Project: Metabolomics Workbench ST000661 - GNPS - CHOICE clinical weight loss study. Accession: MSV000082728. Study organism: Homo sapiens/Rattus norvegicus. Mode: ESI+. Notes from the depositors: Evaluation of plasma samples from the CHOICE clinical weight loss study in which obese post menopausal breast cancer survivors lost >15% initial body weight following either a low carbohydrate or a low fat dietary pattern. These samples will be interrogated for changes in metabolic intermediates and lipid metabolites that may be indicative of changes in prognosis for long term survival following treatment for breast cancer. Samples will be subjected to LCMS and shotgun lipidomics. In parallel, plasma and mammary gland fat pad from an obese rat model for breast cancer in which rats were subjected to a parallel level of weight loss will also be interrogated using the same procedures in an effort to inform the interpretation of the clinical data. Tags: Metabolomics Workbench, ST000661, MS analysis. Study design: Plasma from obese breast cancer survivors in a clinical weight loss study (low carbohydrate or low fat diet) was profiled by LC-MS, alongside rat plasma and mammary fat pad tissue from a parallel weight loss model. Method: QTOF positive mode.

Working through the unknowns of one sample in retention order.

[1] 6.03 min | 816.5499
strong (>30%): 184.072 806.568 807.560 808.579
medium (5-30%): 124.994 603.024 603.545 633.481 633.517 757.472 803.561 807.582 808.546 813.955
Ion formula C47H79NO8P+; adduct and structure open. This scan alone may not settle the call.

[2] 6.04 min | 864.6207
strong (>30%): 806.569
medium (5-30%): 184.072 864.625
Best ion formula, uncertain: C46H88NO13+. What was isolated is the M+2 isotope of that ion.

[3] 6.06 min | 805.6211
strong (>30%): 184.073 [C5H15NO4P+] 805.618 [C47H86N2O6P+ precursor]
Likely formula C47H85N2O6P ([M+H]+, ion C47H86N2O6P+). Class: Sphingolipids.

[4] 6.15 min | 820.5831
strong (>30%): 184.074 [C5H15NO4P+] 820.583 [C47H83NO8P+ precursor]
medium (5-30%): 761.448
weak (<5%): 162.956 185.068 807.572
Best ion formula, uncertain: C47H83NO8P+.

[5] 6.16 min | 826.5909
strong (>30%): 826.594 [C46H85NO9P+ precursor]
medium (5-30%): 184.074 [C5H15NO4P+]
weak (<5%): 504.372 [C31H53O3P+•]
Tentatively the lipid PC 38:4;O (C46H84NO9P, [M+H]+). This scan alone may not settle the call.

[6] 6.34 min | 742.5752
strong (>30%): 601.511
medium (5-30%): 184.074 [C5H15NO4P+] 314.279 599.504 [C39H67O4+] 600.506
weak (<5%): 313.276
Best ion formula, uncertain: C42H81NO7P+. This scan alone may not settle the call.

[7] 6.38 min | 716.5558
strong (>30%): 575.504 [C37H67O4+]
medium (5-30%): 184.074 [C5H15NO4P+]
Probably PC O-32:2, C40H78NO7P, as [M+H]+.

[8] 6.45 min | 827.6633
strong (>30%): 184.073 [C5H15NO4P+] 827.662 [C47H92N2O7P+ precursor]
medium (5-30%): 463.327
weak (<5%): 185.073 506.367 552.351 699.444 769.583 [C43H82N2O7P+ loss of C4H10] 793.596 809.664
Best ion formula, uncertain: C47H92N2O7P+.
